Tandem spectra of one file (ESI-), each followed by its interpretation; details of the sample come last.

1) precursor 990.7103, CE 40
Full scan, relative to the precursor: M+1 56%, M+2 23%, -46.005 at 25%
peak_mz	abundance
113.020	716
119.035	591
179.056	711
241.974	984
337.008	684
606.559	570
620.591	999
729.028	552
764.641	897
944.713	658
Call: Ion formula C53H100NO15-; adduct and structure open. This scan alone may not settle the call. Retention 888 s.

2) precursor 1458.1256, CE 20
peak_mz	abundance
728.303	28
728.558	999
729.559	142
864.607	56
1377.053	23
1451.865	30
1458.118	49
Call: Ion formula probably C82H159N2O14P2-. Another ion of the same compound would help confirm this. Some main peaks are unassigned, so the spectrum may be mixed. Retention 879 s.

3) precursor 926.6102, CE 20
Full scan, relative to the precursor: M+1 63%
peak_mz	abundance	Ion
112.985	999	C2H2NaO4-
129.019	85	C5H5O4-
433.009	61
443.007	76
527.980	89
535.474	93
798.624	80
799.056	79
842.056	87
906.748	62
Call: Ion formula probably C48H90NNaO12P-. Another ion of the same compound would help confirm this. Retention 871 s.

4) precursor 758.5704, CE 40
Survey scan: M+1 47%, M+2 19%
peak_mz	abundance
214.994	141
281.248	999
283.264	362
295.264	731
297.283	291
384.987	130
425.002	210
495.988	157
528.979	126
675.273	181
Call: Likely formula C42H82NO8P ([M-H]-, ion C42H81NO8P-). Retention 870 s.

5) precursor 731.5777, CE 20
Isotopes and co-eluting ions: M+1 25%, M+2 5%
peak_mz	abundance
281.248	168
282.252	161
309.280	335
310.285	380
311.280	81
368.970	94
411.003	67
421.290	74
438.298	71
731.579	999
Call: Ion formula probably C41H81NO7P-. The selected precursor is its M+1 isotope peak. Retention 882 s.

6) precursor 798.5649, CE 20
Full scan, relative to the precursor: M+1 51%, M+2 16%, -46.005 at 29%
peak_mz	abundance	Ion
281.249	125	C18H33O2-
309.281	246
311.288	97
377.240	98
440.992	90
680.996	102
730.576	999
731.582	104
738.588	182
798.566	253	precursor
Call: Ion formula probably C44H81NO9P-. Retention 886 s.

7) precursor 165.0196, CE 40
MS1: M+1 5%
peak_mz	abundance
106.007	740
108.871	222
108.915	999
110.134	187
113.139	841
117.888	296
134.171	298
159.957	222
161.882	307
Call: Ion formula probably C8H5O4-. Some main peaks are unassigned, so the spectrum may be mixed. Retention 882 s.

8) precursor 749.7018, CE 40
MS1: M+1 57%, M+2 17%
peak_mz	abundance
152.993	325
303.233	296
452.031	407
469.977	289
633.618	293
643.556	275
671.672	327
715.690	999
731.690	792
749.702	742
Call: Losses from the precursor: H2O to 731.690. Retention 879 s.

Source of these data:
MS platform: Agilent 6560 Ion Mobility
Preparation in this study: Cell lysis, methanol protein precipitation, MTBE liquid-liquid extraction with SPLASH LIPIDOMIX; hydrophobic phase analysed by reversed-phase LC-MS (Hypersil GOLD aQ) on Agilent 6560 ion mobility, negative mode.
Method: negative mode, DDA, reversed phase lipidomics
Run type: pooled QC
This injection: material: Kidney; chromatography: Reversed phase; Thermo Hypersil GOLD aQ (100 x 2.1mm,1.9um)
Title: Hypertonic stress promotes intracellular lipid accumulation via glutamine anaplerosis
Accession: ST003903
